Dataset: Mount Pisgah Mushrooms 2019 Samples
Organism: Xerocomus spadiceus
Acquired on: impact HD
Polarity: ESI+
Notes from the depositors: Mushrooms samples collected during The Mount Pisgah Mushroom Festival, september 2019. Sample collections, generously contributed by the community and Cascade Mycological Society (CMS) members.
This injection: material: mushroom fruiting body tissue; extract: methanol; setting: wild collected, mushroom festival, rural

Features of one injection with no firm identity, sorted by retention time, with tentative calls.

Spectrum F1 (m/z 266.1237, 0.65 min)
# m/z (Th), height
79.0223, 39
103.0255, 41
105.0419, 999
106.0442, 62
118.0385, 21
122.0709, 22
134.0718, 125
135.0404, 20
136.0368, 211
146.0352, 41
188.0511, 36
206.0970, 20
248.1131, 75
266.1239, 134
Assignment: Formula candidates: C10H20NO7+ (53% of fragment height). The first would be C10H19NO7 as [M+H]+.

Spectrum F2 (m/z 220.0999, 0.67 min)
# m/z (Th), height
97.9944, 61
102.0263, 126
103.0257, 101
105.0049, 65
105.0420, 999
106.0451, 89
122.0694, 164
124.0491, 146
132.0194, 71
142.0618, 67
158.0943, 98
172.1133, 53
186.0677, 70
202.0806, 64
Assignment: Formula candidates: C9H18NO3S+ (36% of fragment height).

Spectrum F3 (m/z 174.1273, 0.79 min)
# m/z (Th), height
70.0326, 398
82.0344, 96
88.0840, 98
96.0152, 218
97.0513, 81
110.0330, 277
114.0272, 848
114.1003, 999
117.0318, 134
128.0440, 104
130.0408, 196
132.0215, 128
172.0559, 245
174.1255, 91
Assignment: Ion formula probably C12H16N+. A better scan would help confirm this. Some main peaks are unassigned, so the spectrum may be mixed.

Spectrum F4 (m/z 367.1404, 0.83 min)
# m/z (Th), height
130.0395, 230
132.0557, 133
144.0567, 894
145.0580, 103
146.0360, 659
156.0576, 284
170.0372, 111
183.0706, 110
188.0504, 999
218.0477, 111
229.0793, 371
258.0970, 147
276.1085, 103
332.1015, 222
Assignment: Mass differences fit H2O + NH3 to 332.1015. Fragments with one fitting formula: 130.0395 C7H4N3+.

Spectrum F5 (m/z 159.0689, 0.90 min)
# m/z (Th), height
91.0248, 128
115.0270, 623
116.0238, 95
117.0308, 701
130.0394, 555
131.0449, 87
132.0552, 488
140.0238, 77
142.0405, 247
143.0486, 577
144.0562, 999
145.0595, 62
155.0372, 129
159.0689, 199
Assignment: Unassigned.

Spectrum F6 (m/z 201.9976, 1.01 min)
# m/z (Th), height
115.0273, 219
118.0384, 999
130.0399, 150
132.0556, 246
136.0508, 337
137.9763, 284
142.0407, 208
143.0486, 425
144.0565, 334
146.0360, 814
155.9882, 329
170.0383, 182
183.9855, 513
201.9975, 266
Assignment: Mass differences fit H2O to 183.9855.

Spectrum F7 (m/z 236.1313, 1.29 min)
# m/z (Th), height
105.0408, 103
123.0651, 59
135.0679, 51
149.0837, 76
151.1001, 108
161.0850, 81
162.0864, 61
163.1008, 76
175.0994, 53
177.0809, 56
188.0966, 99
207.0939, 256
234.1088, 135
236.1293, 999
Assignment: No confident match or formula.

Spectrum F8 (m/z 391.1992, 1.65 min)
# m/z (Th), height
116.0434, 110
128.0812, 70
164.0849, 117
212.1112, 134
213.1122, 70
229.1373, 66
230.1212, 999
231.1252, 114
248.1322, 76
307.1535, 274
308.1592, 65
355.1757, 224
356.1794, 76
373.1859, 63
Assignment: Mass differences fit 2 H2O to 355.1757. Fragments with one fitting formula: 128.0812 C5H10N3O+.

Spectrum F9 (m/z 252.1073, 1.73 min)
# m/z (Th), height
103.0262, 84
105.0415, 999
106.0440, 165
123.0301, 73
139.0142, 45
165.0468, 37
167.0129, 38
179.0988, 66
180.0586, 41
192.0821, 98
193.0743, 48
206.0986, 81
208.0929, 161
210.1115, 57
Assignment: Formula candidates: C9H18NO7+ (23% of fragment height).

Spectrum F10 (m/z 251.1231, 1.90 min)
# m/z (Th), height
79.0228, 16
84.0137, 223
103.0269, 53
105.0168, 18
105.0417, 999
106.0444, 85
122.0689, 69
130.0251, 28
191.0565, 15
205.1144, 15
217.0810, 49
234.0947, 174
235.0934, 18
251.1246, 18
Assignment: Formula candidates: C9H19N2O6+ (43% of fragment height).

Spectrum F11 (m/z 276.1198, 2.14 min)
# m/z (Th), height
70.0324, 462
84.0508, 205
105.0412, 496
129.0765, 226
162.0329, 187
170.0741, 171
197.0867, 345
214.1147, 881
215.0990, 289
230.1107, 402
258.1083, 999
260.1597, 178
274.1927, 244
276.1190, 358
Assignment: Mass differences fit H2O to 258.1083.

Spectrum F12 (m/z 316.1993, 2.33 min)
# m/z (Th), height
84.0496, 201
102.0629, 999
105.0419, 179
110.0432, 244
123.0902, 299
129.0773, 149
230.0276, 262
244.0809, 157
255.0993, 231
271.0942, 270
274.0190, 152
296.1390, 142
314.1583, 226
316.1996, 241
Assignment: Not annotated.

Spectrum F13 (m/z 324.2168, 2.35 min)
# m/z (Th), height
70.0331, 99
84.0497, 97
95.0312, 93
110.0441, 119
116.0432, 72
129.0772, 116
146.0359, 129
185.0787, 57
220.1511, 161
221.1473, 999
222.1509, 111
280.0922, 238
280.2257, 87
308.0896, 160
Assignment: Ion formula probably C18H30NO4+. A better scan would help confirm this. Some main peaks are unassigned, so the spectrum may be mixed.

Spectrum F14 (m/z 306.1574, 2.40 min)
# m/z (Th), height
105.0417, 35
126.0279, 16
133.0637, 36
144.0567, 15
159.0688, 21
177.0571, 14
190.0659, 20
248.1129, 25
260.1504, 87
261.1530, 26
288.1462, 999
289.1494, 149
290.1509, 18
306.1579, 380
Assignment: Mass differences fit H2O to 288.1462. Formula candidates: C12H25N3O4P+ (62% of fragment height).

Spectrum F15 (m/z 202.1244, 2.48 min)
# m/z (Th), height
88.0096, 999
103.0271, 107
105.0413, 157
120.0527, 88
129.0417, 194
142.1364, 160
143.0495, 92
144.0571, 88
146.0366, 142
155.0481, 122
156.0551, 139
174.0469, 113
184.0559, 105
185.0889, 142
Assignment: Not annotated.

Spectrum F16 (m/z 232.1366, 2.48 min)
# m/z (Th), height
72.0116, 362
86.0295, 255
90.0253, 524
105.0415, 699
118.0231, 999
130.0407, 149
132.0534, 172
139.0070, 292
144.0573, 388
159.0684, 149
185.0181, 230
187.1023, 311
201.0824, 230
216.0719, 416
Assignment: Not annotated.

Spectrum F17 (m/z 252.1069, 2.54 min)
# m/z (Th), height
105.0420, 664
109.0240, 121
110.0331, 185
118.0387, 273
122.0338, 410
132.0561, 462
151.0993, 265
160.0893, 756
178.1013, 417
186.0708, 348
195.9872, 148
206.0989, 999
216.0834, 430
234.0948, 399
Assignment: Mass differences fit H2O to 234.0948.

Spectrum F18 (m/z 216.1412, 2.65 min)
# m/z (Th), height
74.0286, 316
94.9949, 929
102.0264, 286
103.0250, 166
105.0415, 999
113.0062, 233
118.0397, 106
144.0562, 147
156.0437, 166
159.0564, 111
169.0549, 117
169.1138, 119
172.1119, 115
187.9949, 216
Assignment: Unassigned.

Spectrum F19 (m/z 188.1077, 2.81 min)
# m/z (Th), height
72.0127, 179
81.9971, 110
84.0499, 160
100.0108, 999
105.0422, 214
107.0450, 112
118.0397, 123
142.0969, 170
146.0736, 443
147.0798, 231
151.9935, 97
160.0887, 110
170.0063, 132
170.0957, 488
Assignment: Ion formula probably C12H14NO+. Some main peaks are unassigned, so the spectrum may be mixed.

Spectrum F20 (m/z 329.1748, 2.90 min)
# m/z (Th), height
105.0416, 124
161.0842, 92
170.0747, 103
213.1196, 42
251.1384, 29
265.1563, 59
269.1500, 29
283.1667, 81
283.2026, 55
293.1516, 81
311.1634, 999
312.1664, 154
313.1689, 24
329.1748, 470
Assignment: C20H25O4+; most likely C20H24O4 as [M+H]+. No structure assigned.
Peak formulas, by exact mass: m/z 311.1634 C20H23O3+ (loss of H2O); m/z 329.1748 C20H25O4+ (precursor)

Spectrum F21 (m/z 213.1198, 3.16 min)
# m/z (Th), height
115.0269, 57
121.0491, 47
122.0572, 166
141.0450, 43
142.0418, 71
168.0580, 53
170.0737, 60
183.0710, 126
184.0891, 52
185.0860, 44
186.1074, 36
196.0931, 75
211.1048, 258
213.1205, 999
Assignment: Mass differences fit NH3 to 196.0931, HCN to 186.1074.

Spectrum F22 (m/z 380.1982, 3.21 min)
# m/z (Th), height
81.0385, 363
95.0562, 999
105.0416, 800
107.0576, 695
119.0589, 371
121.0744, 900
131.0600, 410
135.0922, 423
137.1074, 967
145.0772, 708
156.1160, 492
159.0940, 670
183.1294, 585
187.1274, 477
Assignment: Fragments with one fitting formula: 137.1074 C8H13N2+, 131.0600 C8H7N2+.

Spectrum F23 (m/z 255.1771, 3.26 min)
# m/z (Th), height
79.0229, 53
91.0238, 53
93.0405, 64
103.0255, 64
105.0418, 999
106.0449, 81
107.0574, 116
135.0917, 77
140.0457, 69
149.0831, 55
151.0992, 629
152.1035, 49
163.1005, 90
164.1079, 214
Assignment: No confident match or formula.

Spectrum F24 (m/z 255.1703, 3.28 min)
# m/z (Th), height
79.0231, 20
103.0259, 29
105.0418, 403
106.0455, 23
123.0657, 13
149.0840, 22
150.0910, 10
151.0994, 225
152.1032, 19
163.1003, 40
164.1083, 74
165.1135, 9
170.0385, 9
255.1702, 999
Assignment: Formula candidates: C13H23N2O3+ (51% of fragment height).

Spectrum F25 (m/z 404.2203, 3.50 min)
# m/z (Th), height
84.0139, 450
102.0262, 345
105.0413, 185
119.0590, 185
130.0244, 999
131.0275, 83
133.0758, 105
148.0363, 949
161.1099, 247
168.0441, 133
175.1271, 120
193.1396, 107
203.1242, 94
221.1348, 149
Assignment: Fragments with one fitting formula: 133.0758 C8H9N2+.

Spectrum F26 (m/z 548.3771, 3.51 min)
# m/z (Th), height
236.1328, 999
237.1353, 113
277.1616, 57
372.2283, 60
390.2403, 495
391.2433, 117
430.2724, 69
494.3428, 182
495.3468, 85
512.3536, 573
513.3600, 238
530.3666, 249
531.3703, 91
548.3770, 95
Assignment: Mass differences fit H2O to 530.3666, 2 H2O to 512.3536, 3 H2O to 494.3428.

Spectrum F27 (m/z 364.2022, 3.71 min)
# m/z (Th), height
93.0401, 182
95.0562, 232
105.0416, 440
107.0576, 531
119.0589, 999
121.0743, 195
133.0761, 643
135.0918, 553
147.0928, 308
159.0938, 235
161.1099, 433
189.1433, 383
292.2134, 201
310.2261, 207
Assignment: Ion formula probably C22H26N3O2+. A better scan would help confirm this. Some main peaks are unassigned, so the spectrum may be mixed.

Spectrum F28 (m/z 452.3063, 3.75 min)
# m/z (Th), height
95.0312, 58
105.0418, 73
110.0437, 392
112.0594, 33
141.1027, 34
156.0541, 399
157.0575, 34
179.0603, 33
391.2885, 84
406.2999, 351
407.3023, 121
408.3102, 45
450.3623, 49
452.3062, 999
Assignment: Mass differences fit CH2O2 to 406.2999. Fragments with one fitting formula: 141.1027 C7H13N2O+.

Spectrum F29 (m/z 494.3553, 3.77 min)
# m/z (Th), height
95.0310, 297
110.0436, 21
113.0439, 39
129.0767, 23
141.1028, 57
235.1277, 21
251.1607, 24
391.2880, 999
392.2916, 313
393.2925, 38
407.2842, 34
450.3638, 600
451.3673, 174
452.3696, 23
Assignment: Mass differences fit CO2 to 450.3638. Fragments with one fitting formula: 141.1028 C7H13N2O+.
